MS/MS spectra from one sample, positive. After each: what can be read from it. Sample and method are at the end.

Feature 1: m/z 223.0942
223.0945 100 precursor
163.0755 18 C10H11O2+
163.1118 17
135.0806 13 C9H11O+
205.1218 10
177.0911 9
149.0963 8 C10H13O+
121.1014 8 C9H13+
123.0808 8 C8H11O+
107.0859 7 C8H11+
165.0909 7 C10H13O2+
145.1012 7
121.0651 6 C8H9O+
149.0599 6 C9H9O2+
C10H16NaO4+; most likely C10H16O4 as [M+Na]+. No structure assigned. Confidence 0.87. Retention time: 5.5 min.
Ranked candidates for C10H16O4 [M+Na]+: Camphoric acid, CC1(C(=O)O)CCC(C(=O)O)C1(C)C: 10% | not listed: 90%

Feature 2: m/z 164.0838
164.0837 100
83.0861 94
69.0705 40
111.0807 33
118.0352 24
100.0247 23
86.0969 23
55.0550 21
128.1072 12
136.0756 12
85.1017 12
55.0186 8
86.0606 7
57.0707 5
Losses from the precursor: HCl to 128.1072. By mass alone: 128.1072 C7H14NO+, 111.0807 C7H11O+, 86.0969 C5H12N+, 86.0606 C4H8NO+, 85.1017 C6H13+, 83.0861 C6H11+, 69.0705 C5H9+. Often a marker: 86.0969 (leucine or isoleucine immonium); isomers are possible. Retention time: 5.5 min.

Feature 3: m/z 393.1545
393.1546 100 precursor
287.0652 24
315.1230 20 C18H19O5+
375.1434 20
255.1015 20 C16H15O3+
333.1364 19
329.1382 17
287.1260 16
269.1170 16 C17H17O3+
361.1378 15
241.1220 15
273.1128 15 C16H17O4+
227.1059 13
213.0909 13 C14H13O2+
C20H25O8+; most likely C20H24O8 as [M+H]+. No structure assigned. Confidence 0.83. Retention time: 5.5 min.

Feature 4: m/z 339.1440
339.1438 100 precursor
219.1010 92
173.0961 83 C12H13O+
261.1125 56 C15H17O4+
233.1163 55
247.0955 52
201.0912 51 C13H13O2+
205.1223 51 C13H17O2+
215.1066 50 C14H15O2+
205.0858 43 C12H13O3+
279.1247 42
145.1013 40 C11H13+
307.1222 38
159.0807 38 C11H11O+
C17H23O7+; most likely C17H22O7 as [M+H]+. No structure assigned. Confidence 0.96. Retention time: 5.5 min.

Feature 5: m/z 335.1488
335.1503 100 precursor
229.1219 35
215.1067 35 C14H15O2+
229.0859 33 C14H13O3+
257.1177 32 C16H17O3+
289.1434 31 C17H21O4+
303.1290 31
317.1390 30 C18H21O5+
275.1291 28 C16H19O4+
201.0912 28 C13H13O2+
275.0928 25 C15H15O5+
271.1328 25 C17H19O3+
187.1118 24 C13H15O+
187.0757 23 C12H11O2+
C18H23O6+; most likely C18H22O6 as [M+H]+. No structure assigned. Confidence 0.72. Retention time: 5.5 min.

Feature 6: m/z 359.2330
359.2337 100 precursor
205.1338 77 C12H17N2O+
149.0963 30 C10H13O+
135.0806 26 C9H11O+
161.0963 22 C11H13O+
133.1013 22 C10H13+
164.1071 20 C10H14NO+
176.1071 17 C11H14NO+
107.0859 17 C8H11+
122.0967 17 C8H12N+
85.0401 11 C3H5N2O+
196.1337 10 C11H18NO2+
299.1296 9
105.0702 9 C8H9+
Ion formula C21H31N2O3+; adduct and structure open. This scan alone may not settle the call. Confidence 0.91. Retention time: 5.5 min.

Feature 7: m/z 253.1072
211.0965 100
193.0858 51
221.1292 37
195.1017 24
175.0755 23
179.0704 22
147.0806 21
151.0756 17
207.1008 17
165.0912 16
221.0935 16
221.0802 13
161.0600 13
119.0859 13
Losses from the precursor: C2H2O to 211.0965, C2H4O2 to 193.0858. By mass alone: 147.0806 C10H11O+, 119.0859 C9H11+. Retention time: 5.5 min.

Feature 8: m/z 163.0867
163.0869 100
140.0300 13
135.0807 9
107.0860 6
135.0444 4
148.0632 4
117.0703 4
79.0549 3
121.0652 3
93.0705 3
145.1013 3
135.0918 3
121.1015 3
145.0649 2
Best ion formula, uncertain: C9H11N2O+. Retention time: 5.5 min.

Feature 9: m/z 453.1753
403.1416 100
357.1339 93 C20H21O6+
421.1588 88
375.1472 87
315.1232 86 C18H19O5+
255.1013 79
435.1724 78
361.1315 69
297.1125 65
329.1400 64 C19H21O5+
127.0395 63 C6H7O3+
269.1162 62
343.1203 61
301.1078 60 C17H17O5+
C22H29O10+; most likely C22H28O10 as [M+H]+. No structure assigned. This scan alone may not settle the call. Confidence 0.78. Retention time: 5.6 min.
Ranked candidates for C22H28O10 [M+H]+: COC(C)=C1C(=O)OC2(C1OC)C1OC1C1(O)C3C(=O)OC(C(OC)C12C)C31OC1(C)C (in silico): 4% | CCOC(=O)C12OCC34C(CC5C(C)=C(O)C(=O)CC5(C)C3C(O)C1O)OC(=O)CC24O: 4% | COC1C2OC(=O)C(C2(O)C(C)C)C2(O)C3OC3C3(CC(=C(C)OC(C)=O)C(=O)O3)C12C (in silico): 3% | not listed: 89%

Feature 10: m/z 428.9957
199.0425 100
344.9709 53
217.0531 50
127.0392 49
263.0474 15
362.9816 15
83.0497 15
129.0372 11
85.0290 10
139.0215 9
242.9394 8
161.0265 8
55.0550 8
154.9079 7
By mass alone: 127.0392 C6H7O3+, 85.0290 C4H5O2+, 83.0497 C5H7O+. Retention time: 5.6 min.

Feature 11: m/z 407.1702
407.1731 100 precursor
389.1634 35
329.1391 27 C19H21O5+
375.1522 26
241.0863 24 C15H13O3+
269.1174 24 C17H17O3+
315.1242 24 C18H19O5+
329.1020 22 C18H17O6+
361.1674 22
301.1077 22 C17H17O5+
311.1280 21 C19H19O4+
255.1012 21
283.1336 20 C18H19O3+
227.1069 19 C15H15O2+
Ion formula C21H27O8+; adduct and structure open. Confidence 1.00. Retention time: 5.6 min.

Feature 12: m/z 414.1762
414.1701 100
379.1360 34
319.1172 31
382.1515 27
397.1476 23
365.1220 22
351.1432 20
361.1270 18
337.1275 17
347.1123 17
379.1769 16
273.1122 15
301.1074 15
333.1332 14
Losses from the precursor: CH4O to 382.1515. Retention time: 5.6 min.

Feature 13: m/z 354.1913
354.1910 100 precursor
294.1698 83
88.0398 53 C3H6NO2+
95.0860 36 C7H11+
80.0500 24 C5H6N+
202.1227 23 C13H16NO+
262.1437 23 C15H20NO3+
234.1488 20 C14H20NO2+
203.1067 15 C13H15O2+
175.1119 13 C12H15O+
140.0707 13 C7H10NO2+
166.0863 13 C9H12NO2+
205.1224 11 C13H17O2+
230.1176 10
C18H28NO6+; most likely C18H27NO6 as [M+H]+. No structure assigned. Confidence 0.97. Retention time: 5.7 min.
Ranked candidates for C18H27NO6 [M+H]+: COC(=O)CC1C(C(C)=CC=CC(C)C(=O)OC)CNC1C(=O)OC (in silico): 14% | not listed: 86%

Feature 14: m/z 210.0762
154.0499 100 C7H8NO3+
210.0762 49 precursor
196.0606 45 C9H10NO4+
126.0550 1
178.0863 1
136.0389 1
C10H12NO4+; most likely C10H11NO4 as [M+H]+. No structure assigned. Confidence 0.78. Retention time: 5.7 min.

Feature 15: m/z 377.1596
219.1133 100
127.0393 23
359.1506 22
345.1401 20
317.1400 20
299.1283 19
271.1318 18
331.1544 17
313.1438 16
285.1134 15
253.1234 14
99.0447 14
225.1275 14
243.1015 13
Losses from the precursor: H2O to 359.1506, CH2O2 to 331.1544, C2H4O2 to 317.1400, CH2O2 + H2O to 313.1438. By mass alone: 127.0393 C6H7O3+, 99.0447 C5H7O2+. Retention time: 5.7 min.

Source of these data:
Source given for the study: dissolved organic matter
Instrument: Q Exactive Plus
Preparation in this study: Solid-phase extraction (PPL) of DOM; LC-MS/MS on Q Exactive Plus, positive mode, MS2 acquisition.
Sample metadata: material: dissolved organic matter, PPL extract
Study: NIOZ data for DOM interlaboratory study
